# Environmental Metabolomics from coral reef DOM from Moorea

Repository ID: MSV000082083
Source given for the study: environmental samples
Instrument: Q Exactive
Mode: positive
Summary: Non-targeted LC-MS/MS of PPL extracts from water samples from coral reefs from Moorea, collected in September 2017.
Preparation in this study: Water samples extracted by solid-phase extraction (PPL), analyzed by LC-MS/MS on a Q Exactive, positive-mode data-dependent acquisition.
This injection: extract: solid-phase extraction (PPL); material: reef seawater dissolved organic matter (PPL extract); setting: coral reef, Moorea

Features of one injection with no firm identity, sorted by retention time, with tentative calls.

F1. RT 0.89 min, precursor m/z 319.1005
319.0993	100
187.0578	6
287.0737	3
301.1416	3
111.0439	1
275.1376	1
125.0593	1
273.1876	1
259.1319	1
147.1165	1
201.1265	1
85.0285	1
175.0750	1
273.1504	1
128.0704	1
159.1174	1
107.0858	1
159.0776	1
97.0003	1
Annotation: By mass alone: 159.1174 C12H15+, 147.1165 C11H15+, 128.0704 C6H10NO2+, 125.0593 C7H9O2+, 111.0439 C6H7O2+, 107.0858 C8H11+, 85.0285 C4H5O2+.

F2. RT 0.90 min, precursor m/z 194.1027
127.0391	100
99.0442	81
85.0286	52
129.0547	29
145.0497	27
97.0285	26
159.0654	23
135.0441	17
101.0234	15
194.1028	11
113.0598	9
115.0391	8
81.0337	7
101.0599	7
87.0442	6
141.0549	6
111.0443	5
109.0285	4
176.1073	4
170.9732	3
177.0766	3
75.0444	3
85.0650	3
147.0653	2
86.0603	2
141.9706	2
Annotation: By mass alone: 101.0599 C5H9O2+, 87.0442 C4H7O2+.

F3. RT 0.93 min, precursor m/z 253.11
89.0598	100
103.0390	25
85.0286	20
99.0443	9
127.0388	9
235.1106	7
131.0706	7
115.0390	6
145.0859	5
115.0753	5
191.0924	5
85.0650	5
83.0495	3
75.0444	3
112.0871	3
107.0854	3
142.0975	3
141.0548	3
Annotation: By mass alone: 145.0859 C7H13O3+, 131.0706 C6H11O3+, 115.0753 C6H11O2+, 103.0390 C4H7O3+, 89.0598 C4H9O2+. Possible markers: 89.0598 (polyethylene glycol unit).

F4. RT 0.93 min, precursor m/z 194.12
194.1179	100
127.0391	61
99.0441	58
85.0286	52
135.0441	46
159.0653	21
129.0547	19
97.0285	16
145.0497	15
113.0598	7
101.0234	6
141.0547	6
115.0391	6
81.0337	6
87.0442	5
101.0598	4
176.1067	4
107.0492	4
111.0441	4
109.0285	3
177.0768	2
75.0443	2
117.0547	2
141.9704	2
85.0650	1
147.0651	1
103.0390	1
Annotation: Not annotated.

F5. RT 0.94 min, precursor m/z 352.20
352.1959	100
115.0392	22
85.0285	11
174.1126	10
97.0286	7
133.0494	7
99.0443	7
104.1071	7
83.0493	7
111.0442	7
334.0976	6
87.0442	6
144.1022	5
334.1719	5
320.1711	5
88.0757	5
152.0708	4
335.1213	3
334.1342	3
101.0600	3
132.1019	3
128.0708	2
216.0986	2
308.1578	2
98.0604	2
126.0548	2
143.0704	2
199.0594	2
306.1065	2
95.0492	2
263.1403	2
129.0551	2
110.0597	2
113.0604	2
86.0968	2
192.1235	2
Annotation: By mass alone: 174.1126 C8H16NO3+, 152.0708 C8H10NO2+, 144.1022 C7H14NO2+, 143.0704 C7H11O3+, 133.0494 C5H9O4+, 132.1019 C6H14NO2+, 129.0551 C6H9O3+, 128.0708 C6H10NO2+, 126.0548 C6H8NO2+, 115.0392 C5H7O3+, 111.0442 C6H7O2+, 110.0597 C6H8NO+, 104.1071 C5H14NO+, 101.0600 C5H9O2+, 99.0443 C5H7O2+, 98.0604 C5H8NO+, 97.0286 C5H5O2+, 95.0492 C6H7O+, 88.0757 C4H10NO+, 87.0442 C4H7O2+, 86.0968 C5H12N+, 85.0285 C4H5O2+, 83.0493 C5H7O+. Possible markers: 104.1071 (choline).

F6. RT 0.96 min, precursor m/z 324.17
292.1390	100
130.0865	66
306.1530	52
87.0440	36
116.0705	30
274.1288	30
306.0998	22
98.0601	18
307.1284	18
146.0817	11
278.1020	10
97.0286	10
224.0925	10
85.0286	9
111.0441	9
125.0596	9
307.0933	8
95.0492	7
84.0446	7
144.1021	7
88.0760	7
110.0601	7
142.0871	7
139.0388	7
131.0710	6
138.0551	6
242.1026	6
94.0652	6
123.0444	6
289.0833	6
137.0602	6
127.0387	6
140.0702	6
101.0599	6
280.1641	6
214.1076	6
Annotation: By mass alone: 146.0817 C6H12NO3+, 144.1021 C7H14NO2+, 140.0702 C7H10NO2+, 138.0551 C7H8NO2+, 137.0602 C8H9O2+, 130.0865 C6H12NO2+, 125.0596 C7H9O2+, 123.0444 C7H7O2+, 116.0705 C5H10NO2+, 111.0441 C6H7O2+, 110.0601 C6H8NO+, 101.0599 C5H9O2+, 98.0601 C5H8NO+, 97.0286 C5H5O2+, 95.0492 C6H7O+, 94.0652 C6H8N+, 88.0760 C4H10NO+, 87.0440 C4H7O2+, 85.0286 C4H5O2+, 84.0446 C4H6NO+.

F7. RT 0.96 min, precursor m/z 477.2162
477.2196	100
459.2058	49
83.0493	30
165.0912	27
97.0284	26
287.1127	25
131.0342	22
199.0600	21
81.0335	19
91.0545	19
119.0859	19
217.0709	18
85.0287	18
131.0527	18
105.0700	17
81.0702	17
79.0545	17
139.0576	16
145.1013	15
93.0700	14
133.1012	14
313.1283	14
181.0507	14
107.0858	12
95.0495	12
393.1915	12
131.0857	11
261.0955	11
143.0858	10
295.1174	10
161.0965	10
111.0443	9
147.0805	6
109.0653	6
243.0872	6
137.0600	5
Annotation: By mass alone: 165.0912 C10H13O2+, 145.1013 C11H13+, 143.0858 C11H11+, 137.0600 C8H9O2+, 133.1012 C10H13+, 131.0857 C10H11+, 131.0342 C5H7O4+, 119.0859 C9H11+, 111.0443 C6H7O2+, 109.0653 C7H9O+, 107.0858 C8H11+, 105.0700 C8H9+, 97.0284 C5H5O2+, 95.0495 C6H7O+, 93.0700 C7H9+, 91.0545 C7H7+, 85.0287 C4H5O2+, 83.0493 C5H7O+, 81.0702 C6H9+, 81.0335 C5H5O+, 79.0545 C6H7+. Possible markers: 91.0545 (benzyl or tropylium).

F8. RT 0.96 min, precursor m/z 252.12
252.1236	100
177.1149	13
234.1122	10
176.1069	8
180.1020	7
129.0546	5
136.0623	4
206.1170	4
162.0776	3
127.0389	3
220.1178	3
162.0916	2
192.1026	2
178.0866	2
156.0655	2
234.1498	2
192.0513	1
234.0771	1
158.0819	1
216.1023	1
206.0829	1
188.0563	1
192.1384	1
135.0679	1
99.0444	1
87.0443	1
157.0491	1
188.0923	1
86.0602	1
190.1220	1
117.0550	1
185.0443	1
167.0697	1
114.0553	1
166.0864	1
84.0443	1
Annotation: By mass alone: 162.0776 C7H8N5+, 156.0655 C7H10NO3+, 136.0623 C5H6N5+, 129.0546 C6H9O3+, 127.0389 C6H7O3+, 117.0550 C5H9O3+, 114.0553 C5H8NO2+, 99.0444 C5H7O2+, 87.0443 C4H7O2+, 86.0602 C4H8NO+, 84.0443 C4H6NO+. Possible markers: 136.0623 (protonated adenine).

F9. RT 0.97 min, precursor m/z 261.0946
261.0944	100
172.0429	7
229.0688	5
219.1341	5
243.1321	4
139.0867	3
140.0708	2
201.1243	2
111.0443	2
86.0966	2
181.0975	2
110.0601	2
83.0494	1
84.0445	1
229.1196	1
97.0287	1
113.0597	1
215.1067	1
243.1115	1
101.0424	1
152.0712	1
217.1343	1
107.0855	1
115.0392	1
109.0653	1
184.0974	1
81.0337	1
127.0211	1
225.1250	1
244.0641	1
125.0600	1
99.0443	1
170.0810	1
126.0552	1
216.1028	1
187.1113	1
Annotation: By mass alone: 170.0810 C8H12NO3+, 152.0712 C8H10NO2+, 140.0708 C7H10NO2+, 139.0867 C7H11N2O+, 126.0552 C6H8NO2+, 125.0600 C7H9O2+, 111.0443 C6H7O2+, 110.0601 C6H8NO+, 109.0653 C7H9O+, 107.0855 C8H11+, 99.0443 C5H7O2+, 97.0287 C5H5O2+, 86.0966 C5H12N+, 84.0445 C4H6NO+, 83.0494 C5H7O+, 81.0337 C5H5O+. Possible markers: 86.0966 (leucine or isoleucine immonium).

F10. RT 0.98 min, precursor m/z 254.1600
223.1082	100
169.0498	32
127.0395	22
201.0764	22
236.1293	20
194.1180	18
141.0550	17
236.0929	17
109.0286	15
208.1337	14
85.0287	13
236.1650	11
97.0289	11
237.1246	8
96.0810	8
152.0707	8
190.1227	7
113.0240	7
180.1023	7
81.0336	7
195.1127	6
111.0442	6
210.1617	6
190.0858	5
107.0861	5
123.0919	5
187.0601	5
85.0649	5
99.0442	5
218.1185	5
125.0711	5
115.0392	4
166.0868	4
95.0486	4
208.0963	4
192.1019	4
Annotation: By mass alone: 123.0919 C7H11N2+.

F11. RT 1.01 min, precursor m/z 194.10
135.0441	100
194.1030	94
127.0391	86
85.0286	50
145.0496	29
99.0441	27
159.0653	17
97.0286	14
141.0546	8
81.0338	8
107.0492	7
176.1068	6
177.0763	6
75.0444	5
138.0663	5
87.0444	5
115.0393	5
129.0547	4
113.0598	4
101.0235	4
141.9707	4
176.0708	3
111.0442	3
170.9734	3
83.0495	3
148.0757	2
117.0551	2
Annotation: Unassigned.

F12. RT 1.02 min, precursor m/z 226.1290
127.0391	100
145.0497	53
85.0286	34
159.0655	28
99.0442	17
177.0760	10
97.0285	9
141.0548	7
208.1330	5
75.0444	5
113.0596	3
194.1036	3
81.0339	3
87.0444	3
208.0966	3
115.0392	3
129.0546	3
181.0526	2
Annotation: Not annotated.

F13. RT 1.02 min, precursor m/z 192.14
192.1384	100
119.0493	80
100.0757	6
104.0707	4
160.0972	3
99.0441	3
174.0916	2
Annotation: By mass alone: 100.0757 C5H10NO+.

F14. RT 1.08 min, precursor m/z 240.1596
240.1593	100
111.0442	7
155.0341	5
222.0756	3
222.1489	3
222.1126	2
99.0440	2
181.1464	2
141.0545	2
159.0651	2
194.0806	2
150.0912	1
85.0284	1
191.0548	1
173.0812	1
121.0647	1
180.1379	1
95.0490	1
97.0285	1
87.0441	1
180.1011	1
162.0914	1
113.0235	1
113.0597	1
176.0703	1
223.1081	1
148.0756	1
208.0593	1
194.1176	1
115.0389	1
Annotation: By mass alone: 150.0912 C9H12NO+, 141.0545 C7H9O3+, 121.0647 C8H9O+, 115.0389 C5H7O3+, 113.0597 C6H9O2+, 113.0235 C5H5O3+, 111.0442 C6H7O2+, 99.0440 C5H7O2+, 97.0285 C5H5O2+, 95.0490 C6H7O+, 87.0441 C4H7O2+, 85.0284 C4H5O2+.

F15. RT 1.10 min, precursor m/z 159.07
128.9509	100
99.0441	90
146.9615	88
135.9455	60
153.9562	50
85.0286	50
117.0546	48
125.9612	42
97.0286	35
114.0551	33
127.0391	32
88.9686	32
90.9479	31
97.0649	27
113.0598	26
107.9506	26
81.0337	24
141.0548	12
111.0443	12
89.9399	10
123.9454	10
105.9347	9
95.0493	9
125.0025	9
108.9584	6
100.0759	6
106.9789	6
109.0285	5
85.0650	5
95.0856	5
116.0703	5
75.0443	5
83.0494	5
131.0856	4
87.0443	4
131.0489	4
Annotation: Reads as inorganic or metal-containing ion. A better scan would help confirm this.

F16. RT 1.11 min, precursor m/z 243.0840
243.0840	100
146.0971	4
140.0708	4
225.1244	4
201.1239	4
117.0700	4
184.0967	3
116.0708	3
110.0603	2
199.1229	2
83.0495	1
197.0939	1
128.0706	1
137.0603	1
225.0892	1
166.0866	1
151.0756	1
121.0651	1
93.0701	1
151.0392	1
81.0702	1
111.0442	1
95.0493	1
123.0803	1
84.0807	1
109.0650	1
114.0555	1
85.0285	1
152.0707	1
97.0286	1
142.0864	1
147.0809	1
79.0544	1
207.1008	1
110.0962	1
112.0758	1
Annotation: By mass alone: 166.0866 C9H12NO2+, 152.0707 C8H10NO2+, 140.0708 C7H10NO2+, 117.0700 C9H9+, 114.0555 C5H8NO2+, 112.0758 C6H10NO+, 110.0603 C6H8NO+, 93.0701 C7H9+, 85.0285 C4H5O2+, 84.0807 C5H10N+, 83.0495 C5H7O+, 81.0702 C6H9+, 79.0544 C6H7+. Possible markers: 84.0807 (lysine or pipecolate immonium).
